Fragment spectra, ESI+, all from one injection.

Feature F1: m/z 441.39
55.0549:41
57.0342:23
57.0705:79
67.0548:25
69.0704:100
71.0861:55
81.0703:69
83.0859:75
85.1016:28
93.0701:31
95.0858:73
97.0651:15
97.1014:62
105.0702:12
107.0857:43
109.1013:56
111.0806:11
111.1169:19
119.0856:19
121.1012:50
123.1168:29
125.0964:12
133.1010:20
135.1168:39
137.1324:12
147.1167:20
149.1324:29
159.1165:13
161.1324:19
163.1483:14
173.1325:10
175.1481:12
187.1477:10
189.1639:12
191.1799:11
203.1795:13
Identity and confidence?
By mass alone: 173.1325 C13H17+, 163.1483 C12H19+, 161.1324 C12H17+, 159.1165 C12H15+, 149.1324 C11H17+, 147.1167 C11H15+, 137.1324 C10H17+, 125.0964 C8H13O+, 123.1168 C9H15+, 119.0856 C9H11+, 111.1169 C8H15+, 111.0806 C7H11O+, 109.1013 C8H13+, 107.0857 C8H11+, 105.0702 C8H9+, 97.1014 C7H13+, 97.0651 C6H9O+, 95.0858 C7H11+, 93.0701 C7H9+, 85.1016 C6H13+, 83.0859 C6H11+, 81.0703 C6H9+, 71.0861 C5H11+, 69.0704 C5H9+, 67.0548 C5H7+. Retention 7.9 min.

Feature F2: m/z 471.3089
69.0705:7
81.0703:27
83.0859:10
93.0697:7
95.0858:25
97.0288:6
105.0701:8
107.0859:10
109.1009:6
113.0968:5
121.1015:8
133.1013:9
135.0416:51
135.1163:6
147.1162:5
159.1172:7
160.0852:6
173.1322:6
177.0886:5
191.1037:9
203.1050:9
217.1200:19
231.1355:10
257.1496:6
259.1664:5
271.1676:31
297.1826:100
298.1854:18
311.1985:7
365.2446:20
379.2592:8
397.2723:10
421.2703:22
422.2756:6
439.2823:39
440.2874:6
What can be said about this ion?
By mass alone: 173.1322 C13H17+, 159.1172 C12H15+, 113.0968 C7H13O+, 109.1009 C8H13+, 107.0859 C8H11+, 105.0701 C8H9+, 97.0288 C5H5O2+, 95.0858 C7H11+, 93.0697 C7H9+, 83.0859 C6H11+, 81.0703 C6H9+, 69.0705 C5H9+. Retention 8.0 min.

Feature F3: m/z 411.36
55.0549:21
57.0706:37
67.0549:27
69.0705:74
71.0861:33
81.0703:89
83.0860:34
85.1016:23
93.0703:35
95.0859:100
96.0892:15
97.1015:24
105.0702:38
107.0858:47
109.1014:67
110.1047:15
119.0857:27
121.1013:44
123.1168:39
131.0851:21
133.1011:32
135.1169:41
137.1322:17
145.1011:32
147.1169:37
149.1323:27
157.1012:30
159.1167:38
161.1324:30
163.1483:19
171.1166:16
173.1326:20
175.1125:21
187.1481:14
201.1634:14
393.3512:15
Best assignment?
By mass alone: 173.1326 C13H17+, 171.1166 C13H15+, 163.1483 C12H19+, 161.1324 C12H17+, 159.1167 C12H15+, 157.1012 C12H13+, 149.1323 C11H17+, 147.1169 C11H15+, 145.1011 C11H13+, 137.1322 C10H17+, 131.0851 C10H11+, 123.1168 C9H15+, 119.0857 C9H11+, 109.1014 C8H13+, 107.0858 C8H11+, 105.0702 C8H9+, 97.1015 C7H13+, 95.0859 C7H11+, 93.0703 C7H9+, 85.1016 C6H13+, 83.0860 C6H11+, 81.0703 C6H9+, 71.0861 C5H11+, 69.0705 C5H9+. Retention 8.0 min.

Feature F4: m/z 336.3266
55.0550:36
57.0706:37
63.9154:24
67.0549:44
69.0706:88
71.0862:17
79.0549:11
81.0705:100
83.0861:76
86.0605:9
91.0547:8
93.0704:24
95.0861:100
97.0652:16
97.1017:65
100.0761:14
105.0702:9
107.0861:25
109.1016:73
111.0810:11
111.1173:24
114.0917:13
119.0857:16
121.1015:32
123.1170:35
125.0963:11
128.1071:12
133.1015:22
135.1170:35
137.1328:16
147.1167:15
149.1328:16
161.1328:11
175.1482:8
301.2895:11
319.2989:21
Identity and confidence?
By mass alone: 149.1328 C11H17+, 137.1328 C10H17+, 128.1071 C7H14NO+, 125.0963 C8H13O+, 123.1170 C9H15+, 119.0857 C9H11+, 114.0917 C6H12NO+, 111.1173 C8H15+, 111.0810 C7H11O+, 109.1016 C8H13+, 107.0861 C8H11+, 105.0702 C8H9+, 100.0761 C5H10NO+, 97.1017 C7H13+, 97.0652 C6H9O+, 95.0861 C7H11+, 93.0704 C7H9+, 91.0547 C7H7+, 86.0605 C4H8NO+, 83.0861 C6H11+, 81.0705 C6H9+. Retention 8.0 min.

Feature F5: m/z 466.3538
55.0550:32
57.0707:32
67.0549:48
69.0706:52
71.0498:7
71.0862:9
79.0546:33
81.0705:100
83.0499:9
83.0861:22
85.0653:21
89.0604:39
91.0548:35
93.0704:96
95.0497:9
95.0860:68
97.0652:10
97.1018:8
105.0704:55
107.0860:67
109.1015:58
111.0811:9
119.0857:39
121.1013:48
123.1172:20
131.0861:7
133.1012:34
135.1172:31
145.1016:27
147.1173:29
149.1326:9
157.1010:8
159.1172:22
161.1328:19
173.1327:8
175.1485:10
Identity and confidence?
By mass alone: 173.1327 C13H17+, 161.1328 C12H17+, 159.1172 C12H15+, 157.1010 C12H13+, 149.1326 C11H17+, 147.1173 C11H15+, 145.1016 C11H13+, 131.0861 C10H11+, 123.1172 C9H15+, 119.0857 C9H11+, 111.0811 C7H11O+, 109.1015 C8H13+, 107.0860 C8H11+, 105.0704 C8H9+, 97.1018 C7H13+, 97.0652 C6H9O+, 95.0860 C7H11+, 95.0497 C6H7O+, 93.0704 C7H9+, 91.0548 C7H7+, 85.0653 C5H9O+, 83.0861 C6H11+, 81.0705 C6H9+, 79.0546 C6H7+. Retention 8.0 min.

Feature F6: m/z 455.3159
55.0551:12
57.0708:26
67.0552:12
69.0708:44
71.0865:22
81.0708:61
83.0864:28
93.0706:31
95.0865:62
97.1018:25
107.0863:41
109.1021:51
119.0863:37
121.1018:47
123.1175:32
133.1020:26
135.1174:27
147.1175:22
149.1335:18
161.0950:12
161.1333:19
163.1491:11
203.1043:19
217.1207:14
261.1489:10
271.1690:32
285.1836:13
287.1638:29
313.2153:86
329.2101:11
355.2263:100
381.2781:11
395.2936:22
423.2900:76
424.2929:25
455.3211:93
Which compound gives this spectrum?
By mass alone: 147.1175 C11H15+, 97.1018 C7H13+. Retention 8.0 min.

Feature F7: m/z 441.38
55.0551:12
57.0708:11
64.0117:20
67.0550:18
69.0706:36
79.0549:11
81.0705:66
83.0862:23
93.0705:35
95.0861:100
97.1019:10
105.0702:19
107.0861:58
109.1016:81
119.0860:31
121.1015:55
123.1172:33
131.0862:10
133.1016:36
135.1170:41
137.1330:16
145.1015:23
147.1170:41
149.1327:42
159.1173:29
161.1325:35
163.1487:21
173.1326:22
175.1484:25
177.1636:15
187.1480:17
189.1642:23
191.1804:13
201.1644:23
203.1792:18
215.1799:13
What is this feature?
By mass alone: 173.1326 C13H17+, 163.1487 C12H19+, 161.1325 C12H17+, 159.1173 C12H15+, 149.1327 C11H17+, 147.1170 C11H15+, 145.1015 C11H13+, 137.1330 C10H17+, 131.0862 C10H11+, 123.1172 C9H15+, 119.0860 C9H11+, 109.1016 C8H13+, 107.0861 C8H11+, 105.0702 C8H9+, 95.0861 C7H11+, 93.0705 C7H9+. Retention 8.1 min.

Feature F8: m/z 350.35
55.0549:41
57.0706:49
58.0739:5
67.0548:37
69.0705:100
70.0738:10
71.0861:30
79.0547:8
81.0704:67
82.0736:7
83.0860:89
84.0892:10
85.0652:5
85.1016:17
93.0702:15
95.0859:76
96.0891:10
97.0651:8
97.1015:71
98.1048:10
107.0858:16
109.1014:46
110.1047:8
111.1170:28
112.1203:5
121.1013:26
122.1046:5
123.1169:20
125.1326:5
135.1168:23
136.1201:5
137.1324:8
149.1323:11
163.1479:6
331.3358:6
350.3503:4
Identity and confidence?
Probably FA 24:1, C24H46O2, as [M+H-H2O]+. What was isolated is the M+1 isotope of that ion. Retention 8.1 min.

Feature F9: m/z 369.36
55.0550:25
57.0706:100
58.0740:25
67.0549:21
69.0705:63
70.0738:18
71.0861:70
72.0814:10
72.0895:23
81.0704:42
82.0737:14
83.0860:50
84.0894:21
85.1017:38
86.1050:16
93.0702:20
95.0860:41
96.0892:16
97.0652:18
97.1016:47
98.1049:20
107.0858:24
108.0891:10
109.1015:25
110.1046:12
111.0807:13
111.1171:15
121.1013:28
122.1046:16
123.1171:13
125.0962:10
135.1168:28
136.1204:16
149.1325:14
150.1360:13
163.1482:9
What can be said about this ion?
By mass alone: 163.1482 C12H19+, 149.1325 C11H17+, 125.0962 C8H13O+, 123.1171 C9H15+, 111.1171 C8H15+, 111.0807 C7H11O+, 109.1015 C8H13+, 107.0858 C8H11+, 97.1016 C7H13+, 97.0652 C6H9O+, 95.0860 C7H11+, 93.0702 C7H9+, 85.1017 C6H13+, 83.0860 C6H11+, 81.0704 C6H9+, 72.0814 C4H10N+, 71.0861 C5H11+, 69.0705 C5H9+. Retention 8.1 min.

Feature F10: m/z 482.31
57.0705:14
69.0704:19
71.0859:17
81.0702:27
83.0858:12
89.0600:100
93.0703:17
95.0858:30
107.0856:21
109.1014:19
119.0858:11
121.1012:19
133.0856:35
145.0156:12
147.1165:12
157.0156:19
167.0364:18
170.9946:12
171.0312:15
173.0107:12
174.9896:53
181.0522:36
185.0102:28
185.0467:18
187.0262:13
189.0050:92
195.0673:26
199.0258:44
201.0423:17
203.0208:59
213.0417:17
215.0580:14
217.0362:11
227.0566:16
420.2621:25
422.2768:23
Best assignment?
By mass alone: 147.1165 C11H15+, 119.0858 C9H11+, 109.1014 C8H13+, 107.0856 C8H11+, 95.0858 C7H11+, 93.0703 C7H9+, 89.0600 C4H9O2+, 83.0858 C6H11+, 81.0702 C6H9+, 71.0859 C5H11+, 69.0704 C5H9+, 57.0705 C4H9+. Retention 8.1 min.

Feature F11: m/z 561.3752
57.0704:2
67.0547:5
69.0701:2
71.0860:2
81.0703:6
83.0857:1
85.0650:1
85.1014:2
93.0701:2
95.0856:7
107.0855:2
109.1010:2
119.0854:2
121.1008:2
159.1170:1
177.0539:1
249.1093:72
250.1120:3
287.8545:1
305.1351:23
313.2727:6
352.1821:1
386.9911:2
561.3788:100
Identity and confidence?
By mass alone: 95.0856 C7H11+, 81.0703 C6H9+, 67.0547 C5H7+. Retention 8.1 min.

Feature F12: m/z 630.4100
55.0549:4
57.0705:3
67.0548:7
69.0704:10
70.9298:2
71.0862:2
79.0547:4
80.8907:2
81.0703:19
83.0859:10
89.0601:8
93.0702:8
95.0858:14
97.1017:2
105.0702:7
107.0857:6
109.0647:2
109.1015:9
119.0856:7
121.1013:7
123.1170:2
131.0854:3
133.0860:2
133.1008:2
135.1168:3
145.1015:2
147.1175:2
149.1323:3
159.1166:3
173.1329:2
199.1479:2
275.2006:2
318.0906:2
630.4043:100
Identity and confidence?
By mass alone: 173.1329 C13H17+, 159.1166 C12H15+, 149.1323 C11H17+, 147.1175 C11H15+, 145.1015 C11H13+, 131.0854 C10H11+, 123.1170 C9H15+, 119.0856 C9H11+, 109.1015 C8H13+, 109.0647 C7H9O+, 107.0857 C8H11+, 105.0702 C8H9+, 97.1017 C7H13+, 95.0858 C7H11+, 93.0702 C7H9+, 89.0601 C4H9O2+, 83.0859 C6H11+, 81.0703 C6H9+, 79.0547 C6H7+, 69.0704 C5H9+, 67.0548 C5H7+, 57.0705 C4H9+. Retention 8.1 min.

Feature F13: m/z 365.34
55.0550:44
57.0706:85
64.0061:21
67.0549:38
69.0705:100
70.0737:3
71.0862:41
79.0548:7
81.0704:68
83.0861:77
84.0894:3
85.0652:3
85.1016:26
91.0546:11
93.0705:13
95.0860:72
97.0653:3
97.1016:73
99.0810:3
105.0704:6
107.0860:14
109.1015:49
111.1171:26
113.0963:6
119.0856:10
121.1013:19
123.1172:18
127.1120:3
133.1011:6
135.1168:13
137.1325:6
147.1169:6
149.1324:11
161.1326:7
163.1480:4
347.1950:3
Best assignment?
By mass alone: 161.1326 C12H17+, 149.1324 C11H17+, 147.1169 C11H15+, 137.1325 C10H17+, 123.1172 C9H15+, 119.0856 C9H11+, 113.0963 C7H13O+, 111.1171 C8H15+, 109.1015 C8H13+, 107.0860 C8H11+, 105.0704 C8H9+, 97.1016 C7H13+, 95.0860 C7H11+, 93.0705 C7H9+, 91.0546 C7H7+, 85.1016 C6H13+, 83.0861 C6H11+, 81.0704 C6H9+, 79.0548 C6H7+. Retention 8.1 min.

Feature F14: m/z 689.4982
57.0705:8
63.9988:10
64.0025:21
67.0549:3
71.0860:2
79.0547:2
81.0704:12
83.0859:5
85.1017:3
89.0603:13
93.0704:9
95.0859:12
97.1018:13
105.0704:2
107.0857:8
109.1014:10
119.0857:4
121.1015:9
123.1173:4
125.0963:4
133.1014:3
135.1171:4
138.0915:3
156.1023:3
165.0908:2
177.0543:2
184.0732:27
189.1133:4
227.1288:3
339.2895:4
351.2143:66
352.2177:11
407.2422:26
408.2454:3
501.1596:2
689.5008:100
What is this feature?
By mass alone: 138.0915 C8H12NO+, 125.0963 C8H13O+, 123.1173 C9H15+, 119.0857 C9H11+, 109.1014 C8H13+, 107.0857 C8H11+, 97.1018 C7H13+, 95.0859 C7H11+, 93.0704 C7H9+, 89.0603 C4H9O2+, 83.0859 C6H11+, 81.0704 C6H9+. Retention 8.2 min.

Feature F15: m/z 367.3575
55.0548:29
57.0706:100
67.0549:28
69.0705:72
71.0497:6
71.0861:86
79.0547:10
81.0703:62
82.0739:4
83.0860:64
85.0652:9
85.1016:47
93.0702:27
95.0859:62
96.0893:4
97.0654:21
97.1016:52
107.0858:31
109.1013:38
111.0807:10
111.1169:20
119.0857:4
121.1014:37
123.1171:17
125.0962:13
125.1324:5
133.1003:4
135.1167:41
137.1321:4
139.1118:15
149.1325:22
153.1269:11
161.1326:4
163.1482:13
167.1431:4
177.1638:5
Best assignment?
By mass alone: 163.1482 C12H19+, 149.1325 C11H17+, 139.1118 C9H15O+, 125.1324 C9H17+, 125.0962 C8H13O+, 123.1171 C9H15+, 111.1169 C8H15+, 111.0807 C7H11O+, 109.1013 C8H13+, 107.0858 C8H11+, 97.1016 C7H13+, 97.0654 C6H9O+, 95.0859 C7H11+, 93.0702 C7H9+, 85.1016 C6H13+, 85.0652 C5H9O+, 83.0860 C6H11+, 81.0703 C6H9+, 79.0547 C6H7+, 71.0861 C5H11+, 71.0497 C4H7O+, 69.0705 C5H9+, 55.0548 C4H7+. Retention 8.2 min.

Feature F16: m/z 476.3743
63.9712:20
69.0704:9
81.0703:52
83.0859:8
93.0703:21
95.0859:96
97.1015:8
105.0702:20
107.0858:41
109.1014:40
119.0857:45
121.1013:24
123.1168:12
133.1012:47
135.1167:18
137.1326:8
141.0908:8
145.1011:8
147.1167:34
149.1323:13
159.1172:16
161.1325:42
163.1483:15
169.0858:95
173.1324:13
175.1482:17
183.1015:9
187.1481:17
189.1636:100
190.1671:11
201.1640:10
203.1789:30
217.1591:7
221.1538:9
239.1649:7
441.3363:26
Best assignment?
By mass alone: 173.1324 C13H17+, 163.1483 C12H19+, 161.1325 C12H17+, 159.1172 C12H15+, 149.1323 C11H17+, 147.1167 C11H15+, 145.1011 C11H13+, 141.0908 C8H13O2+, 137.1326 C10H17+, 123.1168 C9H15+, 119.0857 C9H11+, 109.1014 C8H13+, 107.0858 C8H11+, 105.0702 C8H9+, 97.1015 C7H13+, 95.0859 C7H11+, 93.0703 C7H9+, 83.0859 C6H11+, 81.0703 C6H9+, 69.0704 C5H9+. Retention 8.2 min.

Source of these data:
Source: Euphorbiaceae
MS platform: Q-Exactive Plus
Preparation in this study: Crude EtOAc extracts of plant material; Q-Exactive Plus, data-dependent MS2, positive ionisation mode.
This injection: material: plant crude extract; setting: New Caledonia; method: Q-Exactive Plus, ddMS2, positive mode; extract: ethyl acetate
Title: New Caledonian Euphorbiaceae part1
Repository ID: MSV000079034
